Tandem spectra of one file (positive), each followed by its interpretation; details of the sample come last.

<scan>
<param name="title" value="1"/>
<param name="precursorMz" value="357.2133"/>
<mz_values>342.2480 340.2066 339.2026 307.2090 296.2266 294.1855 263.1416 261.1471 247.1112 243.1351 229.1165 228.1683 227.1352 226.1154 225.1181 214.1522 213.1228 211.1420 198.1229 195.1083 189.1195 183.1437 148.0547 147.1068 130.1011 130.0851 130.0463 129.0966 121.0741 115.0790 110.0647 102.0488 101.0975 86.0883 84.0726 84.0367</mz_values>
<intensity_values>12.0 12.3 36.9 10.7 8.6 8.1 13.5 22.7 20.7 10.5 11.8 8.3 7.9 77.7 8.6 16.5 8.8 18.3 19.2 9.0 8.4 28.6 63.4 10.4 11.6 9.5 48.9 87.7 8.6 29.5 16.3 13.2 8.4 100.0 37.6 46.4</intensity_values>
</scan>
Composition C16H29N4O5+; not identified further. A better scan would help confirm this. Some main peaks are unassigned, so the spectrum may be mixed. Observed at 2.3 min.

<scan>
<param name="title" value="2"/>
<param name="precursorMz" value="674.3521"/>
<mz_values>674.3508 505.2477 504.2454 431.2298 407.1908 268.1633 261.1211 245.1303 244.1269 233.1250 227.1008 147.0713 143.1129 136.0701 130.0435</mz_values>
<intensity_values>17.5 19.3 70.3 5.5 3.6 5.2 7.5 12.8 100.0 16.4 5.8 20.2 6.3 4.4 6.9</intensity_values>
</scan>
[M+H]+ of C32H47N7O9; a weak lead is CC(N)C(=O)NC(C(=O)N1CCCC1C(=O)NC(Cc1ccc(O)cc1)C(=O)N1CCCC1C(=O)NC(CCC(N)=O)C(=O)O)C(C)C or something close to it. Observed at 2.3 min.
Ranked candidates for C32H47N7O9 [M+H]+: 0.51 CC(N)C(=O)NC(C(=O)N1CCCC1C(=O)NC(Cc1ccc(O)cc1)C(=O)N1CCCC1C(=O)NC(CCC(N)=O)C(=O)O)C(C)C | 0.49 something else

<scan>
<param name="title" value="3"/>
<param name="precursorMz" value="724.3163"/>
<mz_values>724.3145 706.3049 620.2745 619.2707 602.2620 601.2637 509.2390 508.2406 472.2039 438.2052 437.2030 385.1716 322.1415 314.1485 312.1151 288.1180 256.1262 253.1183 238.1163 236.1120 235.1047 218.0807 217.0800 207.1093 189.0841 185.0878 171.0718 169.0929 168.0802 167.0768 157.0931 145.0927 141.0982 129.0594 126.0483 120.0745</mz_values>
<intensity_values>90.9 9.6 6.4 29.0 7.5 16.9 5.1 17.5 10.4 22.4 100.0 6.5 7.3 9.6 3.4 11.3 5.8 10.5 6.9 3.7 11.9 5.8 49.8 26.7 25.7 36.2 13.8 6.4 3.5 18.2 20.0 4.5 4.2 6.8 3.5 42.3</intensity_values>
<label>"C31H46N7O13+ precursor" "C31H44N7O12+" "" "C28H39N6O10+" "C25H40N5O12+" "C28H37N6O9+" "" "" "" "" "" "" "" "C17H20N3O3+" "" "" "" "" "" "" "" "" "" "" "" "" "" "" "" "" "" "" "" "" "" ""</label>
</scan>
C31H46N7O13+; most likely C31H45N7O13 as [M+H]+. No structure assigned. Class: Polypeptides. Observed at 2.3 min.
Ranked candidates for C31H45N7O13 [M+H]+: 0.16 CC(NC(=O)C(CCC(=O)O)NC(=O)C(N)CO)C(=O)N1CCCC1C(=O)NC(CO)C(=O)NC(Cc1ccccc1)C(=O)NC(CO)C(=O)O (in silico) | 0.04 CC(NC(=O)C(CO)NC(=O)C(N)CCC(=O)O)C(=O)N1CCCC1C(=O)NC(CO)C(=O)NC(Cc1ccccc1)C(=O)NC(CO)C(=O)O (in silico) | 0.80 something else

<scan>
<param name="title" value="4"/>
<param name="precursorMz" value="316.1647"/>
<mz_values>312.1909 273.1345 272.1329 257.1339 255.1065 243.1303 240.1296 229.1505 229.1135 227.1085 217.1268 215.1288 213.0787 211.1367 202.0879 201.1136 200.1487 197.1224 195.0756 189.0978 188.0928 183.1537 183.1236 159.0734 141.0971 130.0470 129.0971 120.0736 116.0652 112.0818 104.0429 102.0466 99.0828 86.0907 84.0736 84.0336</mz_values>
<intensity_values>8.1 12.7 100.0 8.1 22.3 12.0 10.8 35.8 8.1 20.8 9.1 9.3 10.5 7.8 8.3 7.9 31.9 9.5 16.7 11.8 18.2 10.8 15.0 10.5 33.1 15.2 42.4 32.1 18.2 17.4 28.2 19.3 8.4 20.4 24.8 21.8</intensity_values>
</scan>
Composition C17H22N3O3+; not identified further. This ion alone may not settle the call. Some main peaks are unassigned, so the spectrum may be mixed. Observed at 2.3 min.

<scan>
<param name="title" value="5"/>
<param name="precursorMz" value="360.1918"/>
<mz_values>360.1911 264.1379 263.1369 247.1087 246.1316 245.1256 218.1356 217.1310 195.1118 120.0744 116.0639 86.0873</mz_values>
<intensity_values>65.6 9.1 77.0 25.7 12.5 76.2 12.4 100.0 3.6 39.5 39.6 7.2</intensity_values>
<label>"C19H26N3O4+ precursor" "" "C14H19N2O3+" "C13H15N2O3+" "" "" "" "" "" "" "" ""</label>
</scan>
C19H26N3O4+; most likely C19H25N3O4 as [M+H]+. No structure assigned. Class: Polypeptides. A better scan would help confirm this. Observed at 2.4 min.
Ranked candidates for C19H25N3O4 [M+H]+: 0.36 Pro-Phe-Pro, O=C(NC(Cc1ccccc1)C(=O)N1CCCC1C(=O)O)C1CCCN1 | 0.64 something else

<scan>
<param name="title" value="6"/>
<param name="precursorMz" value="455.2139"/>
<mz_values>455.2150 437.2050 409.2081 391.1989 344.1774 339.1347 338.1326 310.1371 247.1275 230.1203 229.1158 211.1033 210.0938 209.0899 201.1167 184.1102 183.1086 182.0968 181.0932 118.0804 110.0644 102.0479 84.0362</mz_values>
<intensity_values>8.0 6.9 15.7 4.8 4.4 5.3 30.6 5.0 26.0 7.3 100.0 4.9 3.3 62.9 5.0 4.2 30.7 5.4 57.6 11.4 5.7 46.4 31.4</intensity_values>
<label>"C20H31N4O8+ precursor" "C20H29N4O7+" "C19H29N4O6+" "C19H27N4O5+" "" "" "C15H20N3O6+" "C14H20N3O5+" "C10H19N2O5+" "" "C10H17N2O4+" "C5H15N4O5+" "" "C10H13N2O3+" "" "" "C4H15N4O4+" "" "C4H13N4O4+" "" "" "" ""</label>
</scan>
C20H31N4O8+; most likely C20H30N4O8 as [M+H]+. No structure assigned. Observed at 2.4 min.

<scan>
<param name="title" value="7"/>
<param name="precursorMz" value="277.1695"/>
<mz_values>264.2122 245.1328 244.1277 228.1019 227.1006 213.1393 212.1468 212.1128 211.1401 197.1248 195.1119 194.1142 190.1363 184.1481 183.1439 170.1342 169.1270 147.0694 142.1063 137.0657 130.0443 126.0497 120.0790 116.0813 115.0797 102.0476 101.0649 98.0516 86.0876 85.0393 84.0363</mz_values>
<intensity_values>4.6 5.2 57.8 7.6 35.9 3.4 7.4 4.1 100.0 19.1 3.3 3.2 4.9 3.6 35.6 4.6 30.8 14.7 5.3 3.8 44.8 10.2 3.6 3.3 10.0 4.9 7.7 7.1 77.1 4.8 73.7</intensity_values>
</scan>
Ion formula probably C19H21N2+. A better scan would help confirm this. Some main peaks are unassigned, so the spectrum may be mixed. Observed at 2.4 min.

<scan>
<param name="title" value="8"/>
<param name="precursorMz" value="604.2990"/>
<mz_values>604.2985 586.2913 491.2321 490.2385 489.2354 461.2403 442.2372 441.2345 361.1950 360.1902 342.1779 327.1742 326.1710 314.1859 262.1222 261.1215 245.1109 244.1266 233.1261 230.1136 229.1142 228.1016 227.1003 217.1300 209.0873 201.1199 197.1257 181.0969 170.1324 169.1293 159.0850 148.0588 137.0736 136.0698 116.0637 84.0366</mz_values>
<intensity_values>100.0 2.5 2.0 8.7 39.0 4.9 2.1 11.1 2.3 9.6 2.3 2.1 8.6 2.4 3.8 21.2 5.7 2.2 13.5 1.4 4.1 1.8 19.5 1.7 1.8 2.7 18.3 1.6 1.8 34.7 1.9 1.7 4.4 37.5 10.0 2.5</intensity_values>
<label>"C29H42N5O9+ precursor" "" "" "" "" "" "" "" "" "C19H26N3O4+" "" "" "C15H24N3O5+" "C18H24N3O2+" "" "C14H17N2O3+" "" "C10H18N3O4+" "" "" "C5H17N4O6+" "" "" "C8H17N4O3+" "C5H13N4O5+" "" "C8H15N5O+•" "" "" "" "" "" "" "" "" ""</label>
</scan>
[M+H]+ of C29H41N5O9; probably beta-casochemotide-1, CC(C)C(NC(=O)C1CCCN1C(=O)C(N)Cc1ccc(O)cc1)C(=O)NC(CCC(=O)O)C(=O)N1CCCC1C(=O)O or a near isomer. Class: Polypeptides. Observed at 2.4 min.
Ranked candidates for C29H41N5O9 [M+H]+: 0.71 beta-casochemotide-1, CC(C)C(NC(=O)C1CCCN1C(=O)C(N)Cc1ccc(O)cc1)C(=O)NC(CCC(=O)O)C(=O)N1CCCC1C(=O)O | 0.29 something else

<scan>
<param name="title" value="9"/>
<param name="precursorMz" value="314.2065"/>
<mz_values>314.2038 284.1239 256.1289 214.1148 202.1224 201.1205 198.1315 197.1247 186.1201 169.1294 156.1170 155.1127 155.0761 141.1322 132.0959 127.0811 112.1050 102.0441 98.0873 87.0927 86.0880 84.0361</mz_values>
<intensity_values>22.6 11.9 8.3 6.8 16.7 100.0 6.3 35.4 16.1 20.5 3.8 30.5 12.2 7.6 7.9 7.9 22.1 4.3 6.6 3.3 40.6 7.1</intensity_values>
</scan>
Composition C15H28N3O4+; not identified further. A better scan would help confirm this. Some main peaks are unassigned, so the spectrum may be mixed. Observed at 2.4 min.

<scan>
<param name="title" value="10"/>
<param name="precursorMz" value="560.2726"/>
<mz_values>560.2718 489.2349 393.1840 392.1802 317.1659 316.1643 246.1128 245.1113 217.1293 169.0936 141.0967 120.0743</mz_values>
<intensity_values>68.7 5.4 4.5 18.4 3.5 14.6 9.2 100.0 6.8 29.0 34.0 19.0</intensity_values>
<label>"C27H38N5O8+ precursor" "C24H33N4O7+" "" "C19H26N3O6+" "" "C17H22N3O3+" "" "" "C8H17N4O3+" "" "" ""</label>
</scan>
[M+H]+ of C27H37N5O8; probably CC(N)C(=O)N1CCCC1C(=O)NC(Cc1ccccc1)C(=O)N1CCCC1C(=O)NC(CCC(=O)O)C(=O)O or a near isomer. Observed at 2.4 min.
Ranked candidates for C27H37N5O8 [M+H]+: 0.76 CC(N)C(=O)N1CCCC1C(=O)NC(Cc1ccccc1)C(=O)N1CCCC1C(=O)NC(CCC(=O)O)C(=O)O | 0.24 something else

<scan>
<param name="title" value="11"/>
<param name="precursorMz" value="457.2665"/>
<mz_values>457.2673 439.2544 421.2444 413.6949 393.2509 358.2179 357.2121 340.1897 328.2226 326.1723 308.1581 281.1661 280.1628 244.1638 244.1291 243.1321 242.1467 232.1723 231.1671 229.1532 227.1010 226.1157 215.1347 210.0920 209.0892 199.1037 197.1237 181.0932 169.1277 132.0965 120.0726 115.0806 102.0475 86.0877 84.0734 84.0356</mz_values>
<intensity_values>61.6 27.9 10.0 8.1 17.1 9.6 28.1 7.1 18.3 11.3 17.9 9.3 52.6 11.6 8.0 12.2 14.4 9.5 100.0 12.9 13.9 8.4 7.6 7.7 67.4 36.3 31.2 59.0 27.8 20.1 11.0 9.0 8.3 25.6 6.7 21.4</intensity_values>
<label>"C21H37N4O7+ precursor" "C21H35N4O6+" "C21H33N4O5+" "" "C20H33N4O4+" "" "C16H29N4O5+" "" "C16H30N3O4+" "" "C15H22N3O4+" "" "" "C11H22N3O3+" "C10H18N3O4+" "C11H19N2O4+" "" "" "" "C11H21N2O3+" "C10H15N2O4+" "" "" "" "" "C4H15N4O5+" "C5H17N4O4+" "C4H13N4O4+" "" "" "" "" "" "" "" ""</label>
</scan>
C21H37N4O7+; most likely C21H36N4O7 as [M+H]+. No structure assigned. Observed at 2.4 min.
Ranked candidates for C21H36N4O7 [M+H]+: 0.06 CC(C)CC(NC(=O)C(NC(=O)C1CCCN1C(=O)C(N)CCC(=O)O)C(C)C)C(=O)O (in silico) | 0.05 CCC(C)C(NC(=O)C(NC(=O)C1CCCN1C(=O)C(N)CCC(=O)O)C(C)C)C(=O)O (in silico) | 0.89 something else

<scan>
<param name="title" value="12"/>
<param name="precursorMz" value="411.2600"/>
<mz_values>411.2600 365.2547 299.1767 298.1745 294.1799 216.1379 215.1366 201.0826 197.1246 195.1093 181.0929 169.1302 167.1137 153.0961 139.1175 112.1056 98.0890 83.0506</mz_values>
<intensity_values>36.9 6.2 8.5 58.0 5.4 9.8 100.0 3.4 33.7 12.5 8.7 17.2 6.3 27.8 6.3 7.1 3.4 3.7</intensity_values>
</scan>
C20H35N4O5+; most likely C20H34N4O5 as [M+H]+. No structure assigned. Some main peaks are unassigned, so the spectrum may be mixed. Observed at 2.4 min.

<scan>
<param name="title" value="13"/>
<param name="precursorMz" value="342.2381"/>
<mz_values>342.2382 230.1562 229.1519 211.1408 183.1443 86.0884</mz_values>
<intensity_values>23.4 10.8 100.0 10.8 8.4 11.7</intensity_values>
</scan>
Composition C17H32N3O4+; not identified further. A better scan would help confirm this. Some main peaks are unassigned, so the spectrum may be mixed. Observed at 2.5 min.

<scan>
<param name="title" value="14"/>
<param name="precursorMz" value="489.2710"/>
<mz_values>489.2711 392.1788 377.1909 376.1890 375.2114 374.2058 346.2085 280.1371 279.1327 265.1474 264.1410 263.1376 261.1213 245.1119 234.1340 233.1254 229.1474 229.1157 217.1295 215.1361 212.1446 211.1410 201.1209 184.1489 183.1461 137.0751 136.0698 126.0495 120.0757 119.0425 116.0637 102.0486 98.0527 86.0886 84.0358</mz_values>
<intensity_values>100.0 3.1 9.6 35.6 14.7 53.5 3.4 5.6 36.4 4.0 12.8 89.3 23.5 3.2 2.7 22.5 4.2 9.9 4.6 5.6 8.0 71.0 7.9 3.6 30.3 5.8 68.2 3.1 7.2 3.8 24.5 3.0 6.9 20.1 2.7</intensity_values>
<label>"C25H37N4O6+ precursor" "" "" "C24H26NO3+" "" "C20H28N3O4+" "" "" "C14H19N2O4+" "" "" "C14H19N2O3+" "C14H17N2O3+" "" "" "" "" "" "C8H17N4O3+" "" "" "C6H19N4O4+" "" "" "" "" "" "" "C3H10N3O2+" "" "" "" "" "" ""</label>
</scan>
[M+H]+ of C25H36N4O6; a weak lead is CC(C)CC(N)C(=O)N1CCCC1C(=O)NC(Cc1ccc(O)cc1)C(=O)N1CCCC1C(=O)O or something close to it. Class: Polypeptides. Observed at 2.5 min.
Ranked candidates for C25H36N4O6 [M+H]+: 0.12 CC(C)CC(N)C(=O)N1CCCC1C(=O)NC(Cc1ccc(O)cc1)C(=O)N1CCCC1C(=O)O | 0.88 something else

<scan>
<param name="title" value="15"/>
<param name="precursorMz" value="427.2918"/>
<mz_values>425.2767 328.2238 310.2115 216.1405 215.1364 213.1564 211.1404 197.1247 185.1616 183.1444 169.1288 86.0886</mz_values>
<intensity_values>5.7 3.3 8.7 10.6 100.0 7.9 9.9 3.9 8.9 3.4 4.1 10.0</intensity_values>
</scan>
Composition C21H39N4O5+; not identified further. A better scan would help confirm this. Some main peaks are unassigned, so the spectrum may be mixed. Observed at 2.5 min.

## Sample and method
Study organism: Homo sapiens
Instrument: maXis
Strain: Escherichia coli MS 145-7
Material: culture supernatant
Setting: aerobic
Method: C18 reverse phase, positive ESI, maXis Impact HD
Extract: SPE, 100% methanol elution
Medium: tryptic soy broth
Data set: HMP cultures full set
